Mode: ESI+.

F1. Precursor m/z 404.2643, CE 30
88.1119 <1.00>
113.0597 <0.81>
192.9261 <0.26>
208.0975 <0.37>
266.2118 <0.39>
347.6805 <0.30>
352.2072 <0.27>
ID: Ion formula probably C20H38NO7+. This scan alone may not settle the call. Confidence 0.84. The spectrum may be mixed. Elutes at 0.7 min.

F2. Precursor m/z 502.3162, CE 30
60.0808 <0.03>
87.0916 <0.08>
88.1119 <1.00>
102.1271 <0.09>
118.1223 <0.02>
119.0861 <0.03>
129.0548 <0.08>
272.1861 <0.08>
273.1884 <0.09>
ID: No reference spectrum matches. Formula: undetermined. Small ions: 102.1271 C6H16N+, 88.1119 C5H14N+, 87.0916 C4H11N2+. Elutes at 0.7 min.

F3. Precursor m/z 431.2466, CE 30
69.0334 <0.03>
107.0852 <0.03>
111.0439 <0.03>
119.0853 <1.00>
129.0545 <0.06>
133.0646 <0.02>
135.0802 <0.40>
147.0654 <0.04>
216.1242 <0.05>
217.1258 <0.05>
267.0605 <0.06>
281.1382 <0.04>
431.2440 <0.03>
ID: Composition C21H36NO8+; not identified further. The selected precursor is its M+1 isotope peak. Confidence 0.97. Elutes at 0.7 min.

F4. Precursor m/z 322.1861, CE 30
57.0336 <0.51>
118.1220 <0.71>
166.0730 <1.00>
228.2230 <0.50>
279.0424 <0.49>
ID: Ion formula probably C14H28NO7+. This scan alone may not settle the call. Much of the strong signal is not assigned to this ion. Elutes at 0.7 min.

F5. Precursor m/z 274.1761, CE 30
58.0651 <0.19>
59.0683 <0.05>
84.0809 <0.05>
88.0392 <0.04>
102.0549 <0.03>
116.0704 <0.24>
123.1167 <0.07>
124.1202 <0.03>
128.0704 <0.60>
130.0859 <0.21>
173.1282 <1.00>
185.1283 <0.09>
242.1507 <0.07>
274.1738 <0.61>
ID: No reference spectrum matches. Ranked ion formulas (unconfirmed): C12H24N3O4+ (81% of fragment height). If right, neutral C12H23N3O4, [M+H]+. Small ions: 173.1282 C8H17N2O2+, 130.0859 C6H12NO2+, 128.0704 C6H10NO2+, 116.0704 C5H10NO2+, 58.0651 C3H8N+. Elutes at 0.7 min.

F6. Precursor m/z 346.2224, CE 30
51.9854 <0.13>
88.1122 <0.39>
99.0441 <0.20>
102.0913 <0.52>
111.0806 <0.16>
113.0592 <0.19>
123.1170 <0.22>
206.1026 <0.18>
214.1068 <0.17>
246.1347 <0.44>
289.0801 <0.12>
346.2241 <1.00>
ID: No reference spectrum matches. Formula: undetermined. Small ions: 123.1170 C9H15+, 113.0592 C6H9O2+, 102.0913 C5H12NO+, 99.0441 C5H7O2+, 88.1122 C5H14N+. Elutes at 0.7 min.

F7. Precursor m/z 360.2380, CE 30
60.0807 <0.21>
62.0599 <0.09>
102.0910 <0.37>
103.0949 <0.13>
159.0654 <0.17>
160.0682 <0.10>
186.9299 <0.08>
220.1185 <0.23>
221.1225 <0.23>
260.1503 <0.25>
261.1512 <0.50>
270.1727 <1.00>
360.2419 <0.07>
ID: Composition C18H34NO6+; not identified further. This scan alone may not settle the call. Elutes at 0.7 min.

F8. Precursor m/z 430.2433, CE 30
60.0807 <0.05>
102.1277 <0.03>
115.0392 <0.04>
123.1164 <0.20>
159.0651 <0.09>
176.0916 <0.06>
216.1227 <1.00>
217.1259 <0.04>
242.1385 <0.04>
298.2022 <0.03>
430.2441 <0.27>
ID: Main product ions: 216.1227 C10H18NO4+, 159.0651 C7H11O4+, 123.1164 C9H15+. [M+H]+ of C21H35NO8, probably COC(=O)CCC(=O)OCCN1C(C)(C)CC(OC(=O)CCC(=O)OC)CC1(C)C. Class: Carboxylic acids and derivatives. Confidence 0.76. Elutes at 0.7 min.
Candidates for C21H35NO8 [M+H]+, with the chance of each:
- 0.76 COC(=O)CCC(=O)OCCN1C(C)(C)CC(OC(=O)CCC(=O)OC)CC1(C)C
- 0.24 something else

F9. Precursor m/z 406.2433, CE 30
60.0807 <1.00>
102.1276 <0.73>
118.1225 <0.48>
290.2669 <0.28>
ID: Peaks explained: 118.1225 C6H16NO+, 102.1276 C6H16N+, 60.0807 C3H10N+. Ion formula probably C19H36NO8+. Confidence 0.72. The spectrum may be mixed. Elutes at 0.7 min.

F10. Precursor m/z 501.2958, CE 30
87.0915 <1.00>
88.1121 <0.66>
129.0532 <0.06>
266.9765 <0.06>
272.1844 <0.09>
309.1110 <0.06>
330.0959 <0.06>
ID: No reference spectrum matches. Ranked ion formulas (unconfirmed): C28H41N2O6+ (76% of fragment height). Under C28H41N2O6+: peaks explained: 88.1121 C5H14N+, 87.0915 C4H11N2+. Elutes at 0.7 min.

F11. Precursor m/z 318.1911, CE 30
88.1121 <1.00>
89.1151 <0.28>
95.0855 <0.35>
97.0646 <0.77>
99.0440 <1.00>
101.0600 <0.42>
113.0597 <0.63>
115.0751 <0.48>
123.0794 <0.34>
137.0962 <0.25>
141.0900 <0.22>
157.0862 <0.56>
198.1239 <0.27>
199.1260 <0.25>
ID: Main product ions: 157.0862 C8H13O3+, 115.0751 C6H11O2+, 113.0597 C6H9O2+, 101.0600 C5H9O2+, 99.0440 C5H7O2+, 97.0646 C6H9O+. Ion formula probably C15H28NO6+. Confidence 0.87. Elutes at 0.7 min.

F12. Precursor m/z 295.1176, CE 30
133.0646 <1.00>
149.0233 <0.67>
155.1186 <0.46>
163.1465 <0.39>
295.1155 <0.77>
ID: Ion formula probably C15H19O6+. This scan alone may not settle the call. Confidence 0.88. The spectrum may be mixed. Elutes at 0.7 min.

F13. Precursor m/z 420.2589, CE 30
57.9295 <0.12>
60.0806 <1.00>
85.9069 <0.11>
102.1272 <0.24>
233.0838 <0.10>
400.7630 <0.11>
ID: Ion formula probably C20H38NO8+. Confidence 0.58. Elutes at 0.7 min.

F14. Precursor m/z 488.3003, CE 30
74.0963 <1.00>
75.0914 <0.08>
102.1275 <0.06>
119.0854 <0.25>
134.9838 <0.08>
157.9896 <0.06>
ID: Ion formula probably C28H42NO6+. This scan alone may not settle the call. Confidence 0.83. Elutes at 0.7 min.

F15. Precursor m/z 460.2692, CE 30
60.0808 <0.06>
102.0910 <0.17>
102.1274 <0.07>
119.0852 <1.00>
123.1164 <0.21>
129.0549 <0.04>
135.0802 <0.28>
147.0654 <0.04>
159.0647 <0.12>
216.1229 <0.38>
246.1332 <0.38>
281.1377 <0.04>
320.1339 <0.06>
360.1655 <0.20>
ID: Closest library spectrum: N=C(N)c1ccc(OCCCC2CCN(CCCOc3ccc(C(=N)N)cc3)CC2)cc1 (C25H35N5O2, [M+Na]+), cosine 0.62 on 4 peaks; too weak to name it. Ranked ion formulas (unconfirmed): C26H38NO6+ (84% of fragment height). Under C26H38NO6+: peaks explained: 246.1332 C11H20NO5+, 119.0852 C9H11+. Elutes at 0.7 min.

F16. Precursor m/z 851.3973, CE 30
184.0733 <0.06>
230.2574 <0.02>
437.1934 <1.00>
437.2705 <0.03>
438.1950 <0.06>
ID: Ion formula probably C48H60NaO12+. Confidence 0.73. Elutes at 0.8 min.

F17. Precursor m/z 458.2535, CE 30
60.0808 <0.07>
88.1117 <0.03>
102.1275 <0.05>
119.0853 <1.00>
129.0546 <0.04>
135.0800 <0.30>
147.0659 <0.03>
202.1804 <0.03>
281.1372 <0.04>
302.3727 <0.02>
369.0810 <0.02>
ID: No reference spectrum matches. Ranked ion formulas (unconfirmed): C26H36NO6+ (80% of fragment height). Small ions: 135.0800 C9H11O+, 119.0853 C9H11+, 102.1275 C6H16N+, 60.0808 C3H10N+. Elutes at 0.7 min.

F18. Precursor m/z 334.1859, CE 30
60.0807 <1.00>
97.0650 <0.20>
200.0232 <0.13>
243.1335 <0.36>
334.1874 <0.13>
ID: Composition C15H28NO7+; not identified further. This scan alone may not settle the call. Confidence 0.95. The spectrum may be mixed. Elutes at 0.7 min.

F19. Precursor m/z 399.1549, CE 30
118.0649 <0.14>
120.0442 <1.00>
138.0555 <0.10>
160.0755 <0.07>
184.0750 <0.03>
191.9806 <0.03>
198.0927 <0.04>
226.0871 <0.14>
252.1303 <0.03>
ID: Peaks explained: 160.0755 C10H10NO+, 138.0555 C7H8NO2+, 120.0442 C7H6NO+, 118.0649 C8H8N+. [M+H]+ of C21H22N2O6; best candidate, uncertain: Nc1ccccc1C(=O)OCC1OC(n2ccc3ccccc32)C(O)C(O)C1O. Confidence 0.66. Elutes at 0.8 min.
Candidates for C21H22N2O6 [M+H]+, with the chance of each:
- 0.66 Nc1ccccc1C(=O)OCC1OC(n2ccc3ccccc32)C(O)C(O)C1O
- 0.34 something else

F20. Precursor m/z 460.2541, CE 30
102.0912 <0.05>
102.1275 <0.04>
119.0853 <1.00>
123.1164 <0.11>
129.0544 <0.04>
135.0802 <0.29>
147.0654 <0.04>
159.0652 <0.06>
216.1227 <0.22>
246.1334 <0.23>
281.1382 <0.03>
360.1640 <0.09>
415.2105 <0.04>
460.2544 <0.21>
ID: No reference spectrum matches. Ranked ion formulas (unconfirmed): C22H38NO9+ (88% of fragment height). If right, neutral C22H34O9, [M+NH4]+. Under C22H38NO9+: assigned ions: 246.1334 C11H20NO5+, 216.1227 C10H18NO4+, 135.0802 C9H11O+, 119.0853 C9H11+. The spectrum may be mixed. Elutes at 0.7 min.

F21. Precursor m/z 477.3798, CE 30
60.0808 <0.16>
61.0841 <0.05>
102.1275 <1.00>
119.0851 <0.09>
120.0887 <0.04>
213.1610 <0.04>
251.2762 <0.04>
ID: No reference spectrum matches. Ranked ion formulas (unconfirmed): C27H49N4O3+ (75% of fragment height). If right, neutral C27H48N4O3, [M+H]+. Small ions: 119.0851 C9H11+, 102.1275 C6H16N+, 60.0808 C3H10N+. Elutes at 0.7 min.

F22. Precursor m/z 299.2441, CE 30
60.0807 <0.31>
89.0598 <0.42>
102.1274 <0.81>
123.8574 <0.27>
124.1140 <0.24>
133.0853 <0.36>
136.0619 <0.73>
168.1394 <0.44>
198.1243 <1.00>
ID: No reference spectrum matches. Formula: undetermined. Small ions: 102.1274 C6H16N+, 89.0598 C4H9O2+, 60.0807 C3H10N+. Often a marker: 89.0598 (polyethylene glycol unit); isomers are possible. The spectrum may be mixed. Elutes at 0.7 min.

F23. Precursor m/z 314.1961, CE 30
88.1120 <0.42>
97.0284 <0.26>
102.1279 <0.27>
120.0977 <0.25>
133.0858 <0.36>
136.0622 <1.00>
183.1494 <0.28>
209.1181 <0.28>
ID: Ion formula probably C16H28NO5+. This scan alone may not settle the call. The spectrum may be mixed. Elutes at 0.6 min.

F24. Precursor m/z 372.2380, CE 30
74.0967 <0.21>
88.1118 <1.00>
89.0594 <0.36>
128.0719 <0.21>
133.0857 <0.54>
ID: Ion formula probably C19H34NO6+. This ion alone may not settle the call. Confidence 0.77. The spectrum may be mixed. Elutes at 0.6 min.

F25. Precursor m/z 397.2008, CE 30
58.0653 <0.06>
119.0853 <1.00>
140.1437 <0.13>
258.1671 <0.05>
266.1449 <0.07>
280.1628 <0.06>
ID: Composition C24H29O5+; not identified further. This scan alone may not settle the call. Confidence 0.94. The spectrum may be mixed. Elutes at 0.7 min.
Candidates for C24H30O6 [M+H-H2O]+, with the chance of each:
- 0.17 Dimethyldibenzylidene sorbitol, Cc1ccc(C2OC3COC(c4ccc(C)c(C)c4)OC3C(C(O)CO)O2)cc1C
- 0.06 Cc1ccc(C)c(C2OC3COC(c4cc(C)ccc4C)OC3C(C(O)CO)O2)c1
- 0.77 something else

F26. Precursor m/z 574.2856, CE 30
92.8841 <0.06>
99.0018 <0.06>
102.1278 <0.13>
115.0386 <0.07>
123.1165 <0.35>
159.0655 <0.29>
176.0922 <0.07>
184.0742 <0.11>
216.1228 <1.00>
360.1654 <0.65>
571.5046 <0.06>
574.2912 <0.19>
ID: Ion formula probably C27H44NO12+. Confidence 0.78. Elutes at 0.7 min.

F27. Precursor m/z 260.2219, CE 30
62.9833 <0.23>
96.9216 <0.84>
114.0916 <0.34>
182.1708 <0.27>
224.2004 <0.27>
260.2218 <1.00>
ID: Composition C14H30NO3+; not identified further. This scan alone may not settle the call. The spectrum may be mixed. Elutes at 0.7 min.

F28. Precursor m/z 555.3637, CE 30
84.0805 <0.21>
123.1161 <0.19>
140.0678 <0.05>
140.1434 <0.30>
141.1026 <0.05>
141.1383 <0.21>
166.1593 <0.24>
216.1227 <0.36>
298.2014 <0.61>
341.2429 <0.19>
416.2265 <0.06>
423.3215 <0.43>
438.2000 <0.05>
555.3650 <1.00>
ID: Ion C29H51N2O8+, likely [M+H]+ of C29H50N2O8; structure open. This scan alone may not settle the call. Confidence 0.83. Elutes at 0.7 min.

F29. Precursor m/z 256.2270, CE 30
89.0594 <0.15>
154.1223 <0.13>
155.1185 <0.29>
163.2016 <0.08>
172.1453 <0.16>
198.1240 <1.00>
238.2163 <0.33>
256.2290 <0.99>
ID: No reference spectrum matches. Formula: undetermined. Neutral losses: H2O to 238.2163. Small ions: 154.1223 C9H16NO+, 89.0594 C4H9O2+. Often a marker: 89.0594 (polyethylene glycol unit); isomers are possible. The spectrum may be mixed. Elutes at 0.7 min.

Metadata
Source: Caenorhabditis elegans
Mass spectrometer: Thermo Orbitrap ID-X Tribrid
Method: positive mode lipidomics, C18
Material: whole worms (day 1 adults)
Medium: NGM plates with OP50, 51 mM NaCl
Time: day 1 adult
Genotype: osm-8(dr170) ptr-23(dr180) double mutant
Sample metadata: sample source: C.Elegans tissue
Title: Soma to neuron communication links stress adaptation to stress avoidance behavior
